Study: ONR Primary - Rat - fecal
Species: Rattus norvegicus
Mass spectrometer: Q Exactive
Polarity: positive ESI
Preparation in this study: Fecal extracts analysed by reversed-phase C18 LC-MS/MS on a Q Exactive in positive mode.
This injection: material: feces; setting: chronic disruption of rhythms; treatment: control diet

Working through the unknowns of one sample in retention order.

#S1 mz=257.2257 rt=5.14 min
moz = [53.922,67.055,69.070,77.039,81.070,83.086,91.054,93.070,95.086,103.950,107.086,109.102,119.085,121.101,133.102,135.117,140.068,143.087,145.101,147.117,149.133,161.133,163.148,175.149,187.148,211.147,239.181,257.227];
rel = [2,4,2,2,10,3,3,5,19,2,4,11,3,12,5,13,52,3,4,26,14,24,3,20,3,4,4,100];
Ion formula C19H29+; adduct and structure open. Confidence 1.00.
Annotated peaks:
  67.055 C5H7+
  69.070 C5H9+
  77.039 C6H5+
  81.070 C6H9+
  83.086 C6H11+
  91.054 C7H7+
  93.070 C7H9+
  95.086 C7H11+
  107.086 C8H11+
  109.102 C8H13+
  119.085 C9H11+
  121.101 C9H13+
  133.102 C10H13+
  135.117 C10H15+
  145.101 C11H13+
  147.117 C11H15+
  149.133 C11H17+
  161.133 C12H17+ loss of C7H12
  163.148 C12H19+ loss of C7H10
  175.149 C13H19+ loss of C6H10
  187.148 C14H19+ loss of C5H10
  257.227 precursor
Possible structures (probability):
  Androstane-3,17-diol, CC12CCC3C(CCC4CC(O)CCC43C)C1CCC2O as [M+H-2H2O]+: 8%
  CC12CCCC1C1CC=C3CC(O)CCC3(C)C1CC2 as [M+H-H2O]+: 8%
  CC12CCCC=C1CCC1C2CCC2(C)C(O)CCC12 as [M+H-H2O]+: 8%
  other: 76%

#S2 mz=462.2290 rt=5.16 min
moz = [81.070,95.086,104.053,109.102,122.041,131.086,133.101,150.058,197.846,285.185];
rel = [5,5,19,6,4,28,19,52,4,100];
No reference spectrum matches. Tentative formulas, best first: C25H36NO5S+, score 0.16. Small ions: 133.101 C10H13+, 131.086 C10H11+, 109.102 C8H13+, 95.086 C7H11+.

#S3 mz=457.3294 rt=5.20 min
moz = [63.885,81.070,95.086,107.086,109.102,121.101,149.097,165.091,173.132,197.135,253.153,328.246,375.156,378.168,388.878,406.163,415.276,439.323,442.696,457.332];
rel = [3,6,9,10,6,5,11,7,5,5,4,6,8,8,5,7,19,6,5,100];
Best ion formula, uncertain: C29H45O4+. A better scan would help confirm this.

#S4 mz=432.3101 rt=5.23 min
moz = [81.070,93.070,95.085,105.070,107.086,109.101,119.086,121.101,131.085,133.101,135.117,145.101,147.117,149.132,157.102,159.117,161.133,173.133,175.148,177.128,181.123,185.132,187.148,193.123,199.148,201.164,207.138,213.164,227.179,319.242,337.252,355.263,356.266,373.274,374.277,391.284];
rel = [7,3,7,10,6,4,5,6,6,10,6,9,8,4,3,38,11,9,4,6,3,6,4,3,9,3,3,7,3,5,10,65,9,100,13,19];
Best ion formula, uncertain: C26H42NO4+. Another ion of the same compound would help confirm this. Confidence 0.85.
Annotated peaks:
  81.070 C6H9+
  95.085 C7H11+
  105.070 C8H9+
  107.086 C8H11+
  109.101 C8H13+
  119.086 C9H11+
  121.101 C9H13+
  131.085 C10H11+
  133.101 C10H13+
  135.117 C10H15+
  145.101 C11H13+
  147.117 C11H15+
  159.117 C12H15+
  161.133 C12H17+
  173.133 C13H17+
  177.128 C12H17O+
  185.132 C14H17+
  199.148 C15H19+
  213.164 C16H21+
  319.242 C24H31+
  337.252 C24H33O+ loss of C2H9NO3
  355.263 C24H35O2+ loss of C2H7NO2
  373.274 C24H37O3+ loss of C2H5NO
  391.284 C24H39O4+ loss of C2H3N

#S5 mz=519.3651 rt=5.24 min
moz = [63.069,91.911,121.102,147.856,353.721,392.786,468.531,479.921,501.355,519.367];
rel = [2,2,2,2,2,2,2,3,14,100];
Best ion formula, uncertain: C29H52NaO6+. Confidence 0.71.
Annotated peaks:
  121.102 C9H13+
  501.355 C29H50NaO5+ loss of H2O
  519.367 precursor

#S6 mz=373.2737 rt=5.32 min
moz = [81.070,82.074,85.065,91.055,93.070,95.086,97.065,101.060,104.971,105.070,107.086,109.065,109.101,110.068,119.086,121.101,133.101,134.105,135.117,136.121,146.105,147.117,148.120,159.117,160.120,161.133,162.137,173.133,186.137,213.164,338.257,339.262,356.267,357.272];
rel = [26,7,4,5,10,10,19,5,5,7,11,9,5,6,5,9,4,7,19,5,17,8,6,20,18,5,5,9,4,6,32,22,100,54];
Best ion formula, uncertain: C24H37O3+. Much of the strong signal is not assigned to this ion.

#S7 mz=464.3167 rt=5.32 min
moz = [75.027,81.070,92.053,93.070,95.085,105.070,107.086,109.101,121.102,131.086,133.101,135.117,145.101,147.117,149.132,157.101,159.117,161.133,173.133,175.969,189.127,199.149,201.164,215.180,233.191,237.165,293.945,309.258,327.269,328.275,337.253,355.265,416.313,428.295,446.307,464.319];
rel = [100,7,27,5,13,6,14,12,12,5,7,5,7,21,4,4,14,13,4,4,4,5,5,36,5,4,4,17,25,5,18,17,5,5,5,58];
Ion C27H46NO3S+, likely [M+H]+ of C27H45NO3S; structure open. Confidence 0.70.
Annotated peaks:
  75.027 C3H7S+
  81.070 C6H9+
  92.053 C3H10NS+
  93.070 C7H9+
  95.085 C7H11+
  105.070 C8H9+
  107.086 C8H11+
  109.101 C8H13+
  121.102 C9H13+
  131.086 C10H11+
  133.101 C10H13+
  135.117 C10H15+
  145.101 C11H13+
  147.117 C11H15+
  149.132 C11H17+
  157.101 C12H13+
  159.117 C12H15+
  161.133 C12H17+
  173.133 C13H17+
  199.149 C15H19+
  201.164 C15H21+
  215.180 C16H23+
  233.191 C16H25O+
  309.258 C23H33+
  327.269 C23H35O+
  337.253 C24H33O+
  446.307 C27H44NO2S+ loss of H2O
  464.319 precursor
Possible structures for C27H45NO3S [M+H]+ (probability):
  CSCCNC(=O)CCC(C)C1CCC2C3CCC4CC(O)CCC4(C)C3CC(=O)C12C (in silico): 12%
  other: 88%

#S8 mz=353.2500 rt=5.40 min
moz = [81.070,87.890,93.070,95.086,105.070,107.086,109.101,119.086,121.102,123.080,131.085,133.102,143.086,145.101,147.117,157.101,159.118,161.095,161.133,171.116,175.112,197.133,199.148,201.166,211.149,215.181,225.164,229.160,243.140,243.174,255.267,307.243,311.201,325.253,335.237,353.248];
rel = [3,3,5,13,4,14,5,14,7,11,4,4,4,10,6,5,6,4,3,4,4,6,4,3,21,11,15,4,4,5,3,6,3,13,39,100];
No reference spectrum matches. No confident formula. Small ions: 161.133 C12H17+, 147.117 C11H15+, 145.101 C11H13+, 143.086 C11H11+, 133.102 C10H13+, 131.085 C10H11+, 123.080 C8H11O+, 121.102 C9H13+, 119.086 C9H11+, 109.101 C8H13+, 107.086 C8H11+, 105.070 C8H9+, 95.086 C7H11+, 93.070 C7H9+, 81.070 C6H9+.

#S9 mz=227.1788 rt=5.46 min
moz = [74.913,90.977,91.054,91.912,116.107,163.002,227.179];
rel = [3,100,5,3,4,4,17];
Ion formula C17H23+; adduct and structure open. A better scan would help confirm this. Much of the strong signal is not assigned to this ion.

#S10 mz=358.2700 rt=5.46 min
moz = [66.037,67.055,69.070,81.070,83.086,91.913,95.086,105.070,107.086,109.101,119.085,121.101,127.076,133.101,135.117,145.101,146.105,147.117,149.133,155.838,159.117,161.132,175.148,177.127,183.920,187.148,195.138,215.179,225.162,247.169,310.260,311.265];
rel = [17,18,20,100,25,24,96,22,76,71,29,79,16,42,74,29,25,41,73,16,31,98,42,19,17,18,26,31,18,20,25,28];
Best ion formula, uncertain: C18H36N3O4+. The call may need more than this one scan. Confidence 0.53.
Annotated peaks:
  67.055 C5H7+
  69.070 C5H9+
  81.070 C6H9+
  83.086 C6H11+
  95.086 C7H11+
  105.070 C8H9+
  107.086 C8H11+
  109.101 C8H13+
  119.085 C9H11+
  121.101 C9H13+
  127.076 C7H11O2+
  133.101 C10H13+
  135.117 C10H15+
  145.101 C11H13+
  147.117 C11H15+
  149.133 C11H17+
  159.117 C12H15+
  161.132 C12H17+
  175.148 C13H19+
  177.127 C12H17O+
  187.148 C14H19+
  195.138 C12H19O2+
  215.179 C16H23+
  247.169 C16H23O2+

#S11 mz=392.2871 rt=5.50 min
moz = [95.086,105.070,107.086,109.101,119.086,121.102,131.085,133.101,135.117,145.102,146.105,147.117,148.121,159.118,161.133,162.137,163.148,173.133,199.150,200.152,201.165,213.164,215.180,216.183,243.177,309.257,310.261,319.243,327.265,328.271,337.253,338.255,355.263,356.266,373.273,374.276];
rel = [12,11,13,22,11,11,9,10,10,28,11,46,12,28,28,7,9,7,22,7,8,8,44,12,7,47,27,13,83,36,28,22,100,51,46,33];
Likely 12-Ketolithocholic acid, CC(CCC(=O)O)C1CCC2C3CCC4CC(O)CCC4(C)C3CC(=O)C12C or a close isomer (C24H38O4, [M+H]+). Likely class: Steroids and steroid derivatives. The selected precursor is its M+1 isotope peak. Confidence 0.78.

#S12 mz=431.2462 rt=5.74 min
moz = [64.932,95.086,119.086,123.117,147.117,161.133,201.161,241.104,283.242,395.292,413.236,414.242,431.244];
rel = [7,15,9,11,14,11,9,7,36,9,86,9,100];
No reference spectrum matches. No confident formula. Precursor loses H2O to 413.236. Small ions: 161.133 C12H17+, 147.117 C11H15+, 123.117 C9H15+, 119.086 C9H11+, 95.086 C7H11+.

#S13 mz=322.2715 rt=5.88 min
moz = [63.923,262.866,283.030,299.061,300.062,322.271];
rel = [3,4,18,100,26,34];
Reads as siloxane background ion. Confidence 0.95.

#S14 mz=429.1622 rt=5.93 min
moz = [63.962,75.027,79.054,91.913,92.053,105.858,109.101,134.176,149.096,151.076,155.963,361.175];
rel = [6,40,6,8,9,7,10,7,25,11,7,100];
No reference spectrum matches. Tentative formulas, best first: C26H25N2O2S+, score 0.19. Small ions: 151.076 C9H11O2+, 149.096 C10H13O+, 109.101 C8H13+, 79.054 C6H7+.

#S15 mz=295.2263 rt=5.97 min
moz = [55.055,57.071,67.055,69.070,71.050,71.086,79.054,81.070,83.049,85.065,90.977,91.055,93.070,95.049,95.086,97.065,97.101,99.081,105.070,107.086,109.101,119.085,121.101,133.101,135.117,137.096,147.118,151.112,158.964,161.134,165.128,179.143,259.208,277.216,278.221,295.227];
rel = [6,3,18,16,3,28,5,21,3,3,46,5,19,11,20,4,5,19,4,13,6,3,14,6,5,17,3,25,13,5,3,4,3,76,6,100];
Ion C18H31O3+, likely [M+H]+ of C18H30O3; structure open. Confidence 0.82.
Annotated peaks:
  55.055 C4H7+
  67.055 C5H7+
  69.070 C5H9+
  71.086 C5H11+
  79.054 C6H7+
  81.070 C6H9+
  83.049 C5H7O+
  91.055 C7H7+
  93.070 C7H9+
  95.049 C6H7O+
  95.086 C7H11+
  97.065 C6H9O+
  97.101 C7H13+
  99.081 C6H11O+
  105.070 C8H9+
  107.086 C8H11+
  109.101 C8H13+
  121.101 C9H13+
  133.101 C10H13+
  135.117 C10H15+
  137.096 C9H13O+
  147.118 C11H15+
  151.112 C10H15O+
  161.134 C12H17+
  165.128 C11H17O+
  179.143 C12H19O+
  277.216 C18H29O2+ loss of H2O
  295.227 precursor

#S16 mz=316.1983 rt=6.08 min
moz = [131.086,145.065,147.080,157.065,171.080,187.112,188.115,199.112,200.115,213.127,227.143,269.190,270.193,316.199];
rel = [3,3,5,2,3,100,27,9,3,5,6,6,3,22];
Tentatively CC(C)c1ccc2c(c1)C(=O)CC1C(C)(C(=O)O)CCCC21C or a related isomer (C20H26O3, [M+H]+). The selected precursor is its M+1 isotope peak. Confidence 0.64.
